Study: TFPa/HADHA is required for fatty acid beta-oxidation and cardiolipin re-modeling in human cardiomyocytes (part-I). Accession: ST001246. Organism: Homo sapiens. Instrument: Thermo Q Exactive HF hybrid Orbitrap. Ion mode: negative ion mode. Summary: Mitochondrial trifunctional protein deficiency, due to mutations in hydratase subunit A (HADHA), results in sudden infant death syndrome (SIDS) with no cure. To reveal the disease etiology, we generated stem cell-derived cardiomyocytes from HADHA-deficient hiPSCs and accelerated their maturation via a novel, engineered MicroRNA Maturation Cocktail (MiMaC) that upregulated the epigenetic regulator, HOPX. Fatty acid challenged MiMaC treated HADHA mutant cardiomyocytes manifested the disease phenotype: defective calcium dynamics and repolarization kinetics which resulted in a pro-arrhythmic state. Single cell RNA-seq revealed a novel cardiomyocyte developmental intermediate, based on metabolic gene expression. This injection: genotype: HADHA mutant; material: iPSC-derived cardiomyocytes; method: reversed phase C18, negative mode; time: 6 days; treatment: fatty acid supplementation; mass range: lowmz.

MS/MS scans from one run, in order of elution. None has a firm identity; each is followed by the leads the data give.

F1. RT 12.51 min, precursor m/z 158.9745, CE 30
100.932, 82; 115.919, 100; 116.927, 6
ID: Reads as inorganic or metal-containing ion. Estimated probability 0.80.

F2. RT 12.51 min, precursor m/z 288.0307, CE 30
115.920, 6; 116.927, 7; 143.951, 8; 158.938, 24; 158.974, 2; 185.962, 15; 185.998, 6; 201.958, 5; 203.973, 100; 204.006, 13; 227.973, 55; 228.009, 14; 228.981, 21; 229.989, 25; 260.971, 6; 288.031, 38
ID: Reads as inorganic or metal-containing ion. Estimated probability 0.80.

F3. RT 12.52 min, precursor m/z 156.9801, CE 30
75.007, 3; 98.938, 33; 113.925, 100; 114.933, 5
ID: Reads as inorganic or metal-containing ion. Estimated probability 0.80.

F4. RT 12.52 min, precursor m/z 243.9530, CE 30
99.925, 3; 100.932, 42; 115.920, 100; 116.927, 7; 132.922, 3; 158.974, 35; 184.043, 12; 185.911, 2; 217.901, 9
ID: Reads as inorganic or metal-containing ion. Estimated probability 0.80.

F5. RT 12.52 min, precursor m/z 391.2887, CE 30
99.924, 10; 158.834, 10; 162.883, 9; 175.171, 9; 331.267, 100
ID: Precursor loses C2H4O2 to 331.267. Ranked ion formulas (unconfirmed): C21H43O4S- (45% of fragment height). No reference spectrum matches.

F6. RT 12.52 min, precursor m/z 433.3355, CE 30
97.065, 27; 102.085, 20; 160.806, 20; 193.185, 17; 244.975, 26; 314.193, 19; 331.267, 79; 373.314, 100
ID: Precursor loses C2H4O2 to 373.314. Ranked ion formulas (unconfirmed): C24H49O4S- (41% of fragment height). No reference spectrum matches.

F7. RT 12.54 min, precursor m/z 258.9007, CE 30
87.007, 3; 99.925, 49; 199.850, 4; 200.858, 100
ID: Reads as inorganic or metal-containing ion. Estimated probability 0.80.

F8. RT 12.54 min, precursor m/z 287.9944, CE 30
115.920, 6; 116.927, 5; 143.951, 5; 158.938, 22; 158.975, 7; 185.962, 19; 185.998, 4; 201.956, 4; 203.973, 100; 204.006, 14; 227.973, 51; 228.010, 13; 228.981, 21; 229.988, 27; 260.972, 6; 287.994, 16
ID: Reads as inorganic or metal-containing ion. Estimated probability 0.80. The spectrum may be mixed.

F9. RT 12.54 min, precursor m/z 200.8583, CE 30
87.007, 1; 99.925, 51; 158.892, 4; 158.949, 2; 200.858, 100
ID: Reads as inorganic or metal-containing ion. Estimated probability 0.80.

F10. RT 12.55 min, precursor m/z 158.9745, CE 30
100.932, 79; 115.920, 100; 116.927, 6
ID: Reads as inorganic or metal-containing ion. Estimated probability 0.80.

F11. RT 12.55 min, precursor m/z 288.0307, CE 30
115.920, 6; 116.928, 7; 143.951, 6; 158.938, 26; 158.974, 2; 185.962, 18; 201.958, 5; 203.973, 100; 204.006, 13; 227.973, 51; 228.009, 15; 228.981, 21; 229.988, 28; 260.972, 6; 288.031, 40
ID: Reads as inorganic or metal-containing ion. Estimated probability 0.80.

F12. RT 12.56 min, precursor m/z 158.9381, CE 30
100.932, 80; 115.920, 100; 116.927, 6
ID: Reads as inorganic or metal-containing ion. Estimated probability 0.80. The spectrum may be mixed.

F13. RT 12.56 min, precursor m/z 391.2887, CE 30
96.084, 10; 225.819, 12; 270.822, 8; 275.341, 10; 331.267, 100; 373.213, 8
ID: Precursor loses C2H4O2 to 331.267. Ranked ion formulas (unconfirmed): C21H43O4S- (39% of fragment height). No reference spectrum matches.

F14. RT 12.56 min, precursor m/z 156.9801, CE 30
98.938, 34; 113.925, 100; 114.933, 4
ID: Reads as inorganic or metal-containing ion. Estimated probability 0.80.

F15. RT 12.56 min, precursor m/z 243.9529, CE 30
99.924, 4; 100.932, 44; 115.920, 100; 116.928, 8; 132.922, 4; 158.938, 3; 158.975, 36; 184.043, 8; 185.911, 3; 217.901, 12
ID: Reads as inorganic or metal-containing ion. Estimated probability 0.80.

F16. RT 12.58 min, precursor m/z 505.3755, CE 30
216.146, 4; 216.167, 13; 232.221, 3; 331.266, 14; 445.354, 100 <C25H49O6- loss of C2H4O2>
ID: Tentative composition C27H53O8-. A better scan would help confirm this. Estimated probability 0.89.
